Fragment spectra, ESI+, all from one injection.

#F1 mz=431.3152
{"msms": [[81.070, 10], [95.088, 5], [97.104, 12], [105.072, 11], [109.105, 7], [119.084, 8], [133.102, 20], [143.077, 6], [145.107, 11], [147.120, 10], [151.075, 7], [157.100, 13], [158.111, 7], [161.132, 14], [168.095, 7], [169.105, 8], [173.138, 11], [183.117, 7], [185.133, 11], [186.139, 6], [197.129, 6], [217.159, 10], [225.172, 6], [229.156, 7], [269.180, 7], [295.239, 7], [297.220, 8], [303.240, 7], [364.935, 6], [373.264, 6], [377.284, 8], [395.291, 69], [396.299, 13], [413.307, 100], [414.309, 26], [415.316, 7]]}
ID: The ion is C27H43O4+. It comes off at 4.8 min.

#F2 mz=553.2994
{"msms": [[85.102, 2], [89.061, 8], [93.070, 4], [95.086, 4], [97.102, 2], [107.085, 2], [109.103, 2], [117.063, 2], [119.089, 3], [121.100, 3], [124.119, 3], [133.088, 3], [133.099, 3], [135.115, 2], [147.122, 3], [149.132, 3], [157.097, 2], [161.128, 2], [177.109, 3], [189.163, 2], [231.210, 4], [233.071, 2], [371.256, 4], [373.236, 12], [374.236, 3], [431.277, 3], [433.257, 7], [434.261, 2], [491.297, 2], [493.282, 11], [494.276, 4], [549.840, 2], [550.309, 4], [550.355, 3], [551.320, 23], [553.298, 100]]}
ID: Losses from the precursor: C6H12O6 to 373.236. Small ions: 157.097 C7H13N2O2+, 107.085 C8H11+, 93.070 C7H9+. It comes off at 4.8 min.

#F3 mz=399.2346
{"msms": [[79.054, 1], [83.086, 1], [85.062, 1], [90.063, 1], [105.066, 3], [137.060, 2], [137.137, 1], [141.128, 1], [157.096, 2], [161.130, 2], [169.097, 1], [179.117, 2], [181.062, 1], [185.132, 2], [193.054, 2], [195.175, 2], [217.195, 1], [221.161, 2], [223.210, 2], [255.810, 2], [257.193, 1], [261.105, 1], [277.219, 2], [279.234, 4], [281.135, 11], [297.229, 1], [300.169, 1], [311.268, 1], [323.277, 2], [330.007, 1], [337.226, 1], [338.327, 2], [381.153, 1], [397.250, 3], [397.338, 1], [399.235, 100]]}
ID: Small ions: 169.097 C8H13N2O2+, 141.128 C9H17O+, 105.066 C3H9N2O2+, 83.086 C6H11+, 79.054 C6H7+. It comes off at 4.9 min.

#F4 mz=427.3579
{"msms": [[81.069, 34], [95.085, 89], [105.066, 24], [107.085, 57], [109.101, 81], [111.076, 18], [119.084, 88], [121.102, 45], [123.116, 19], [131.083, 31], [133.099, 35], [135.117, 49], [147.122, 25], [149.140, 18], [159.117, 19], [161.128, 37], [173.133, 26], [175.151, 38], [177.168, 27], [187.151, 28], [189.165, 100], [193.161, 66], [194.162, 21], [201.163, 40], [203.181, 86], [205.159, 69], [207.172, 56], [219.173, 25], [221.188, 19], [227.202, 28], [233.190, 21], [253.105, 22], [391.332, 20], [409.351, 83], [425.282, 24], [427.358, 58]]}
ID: The ion is C29H47O2+. A better scan would help confirm this. It comes off at 4.9 min.

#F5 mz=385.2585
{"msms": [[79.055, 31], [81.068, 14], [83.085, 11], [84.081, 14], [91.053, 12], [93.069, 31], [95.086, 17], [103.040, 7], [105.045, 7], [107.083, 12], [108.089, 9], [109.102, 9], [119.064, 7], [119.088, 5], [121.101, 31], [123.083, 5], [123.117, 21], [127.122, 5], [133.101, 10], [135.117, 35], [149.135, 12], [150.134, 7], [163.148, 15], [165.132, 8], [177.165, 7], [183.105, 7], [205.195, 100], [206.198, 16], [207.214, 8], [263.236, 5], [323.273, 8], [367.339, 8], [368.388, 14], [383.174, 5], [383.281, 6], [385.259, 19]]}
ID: Losses from the precursor: C6H12O6 to 205.195. Small ions: 135.117 C10H15+, 123.117 C9H15+, 121.101 C9H13+, 84.081 C5H10N+, 83.085 C6H11+. It comes off at 5.3 min.

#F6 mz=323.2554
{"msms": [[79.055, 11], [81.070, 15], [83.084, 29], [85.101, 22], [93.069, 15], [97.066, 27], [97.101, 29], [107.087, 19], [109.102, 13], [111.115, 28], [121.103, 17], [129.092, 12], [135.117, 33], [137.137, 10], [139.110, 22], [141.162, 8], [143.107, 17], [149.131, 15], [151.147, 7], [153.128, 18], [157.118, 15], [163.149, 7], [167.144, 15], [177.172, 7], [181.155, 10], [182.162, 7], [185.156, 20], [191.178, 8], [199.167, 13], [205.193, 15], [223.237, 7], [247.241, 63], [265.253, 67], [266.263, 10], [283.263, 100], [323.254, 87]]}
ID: Tentative composition C18H36NaO3+. (p = 0.85). It comes off at 5.3 min.
Fragment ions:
  79.055 C6H7+
  81.070 C6H9+
  85.101 C6H13+
  93.069 C7H9+
  97.066 C6H9O+
  97.101 C7H13+
  109.102 C8H13+
  129.092 C7H13O2+
  135.117 C10H15+
  139.110 C7H16NaO+
  143.107 C8H15O2+
  151.147 C11H19+
  163.149 C12H19+
  167.144 C11H19O+
  265.253 C18H33O+
  283.263 C18H35O2+
  323.254 C18H36NaO3+ (precursor)

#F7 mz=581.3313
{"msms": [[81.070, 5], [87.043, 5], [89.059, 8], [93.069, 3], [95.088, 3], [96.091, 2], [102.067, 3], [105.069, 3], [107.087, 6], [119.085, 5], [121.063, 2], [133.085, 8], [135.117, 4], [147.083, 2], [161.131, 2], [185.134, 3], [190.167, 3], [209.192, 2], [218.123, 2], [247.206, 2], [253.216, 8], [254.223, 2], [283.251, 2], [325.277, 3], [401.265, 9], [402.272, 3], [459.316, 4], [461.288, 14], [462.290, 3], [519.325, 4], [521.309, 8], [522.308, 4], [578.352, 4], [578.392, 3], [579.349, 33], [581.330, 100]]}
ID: Tentative composition C26H54NaO10S+. This spectrum alone may not be enough to confirm it. It comes off at 5.4 min.

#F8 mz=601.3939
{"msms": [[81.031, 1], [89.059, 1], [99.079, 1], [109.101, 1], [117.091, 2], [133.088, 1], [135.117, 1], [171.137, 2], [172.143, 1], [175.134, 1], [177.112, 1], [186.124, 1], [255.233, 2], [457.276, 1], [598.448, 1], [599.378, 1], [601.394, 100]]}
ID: Tentative composition C30H58NaO10+. A better scan would help confirm this. It comes off at 5.9 min.

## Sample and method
Organism: Homo sapiens
Acquired on: maXis
Preparation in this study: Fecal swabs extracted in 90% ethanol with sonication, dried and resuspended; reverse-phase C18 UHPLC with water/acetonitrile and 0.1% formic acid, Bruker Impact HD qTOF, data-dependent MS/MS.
Extract: 90% ethanol
Material: feces (swab extract)
Title: AMG 500 09202016
Repository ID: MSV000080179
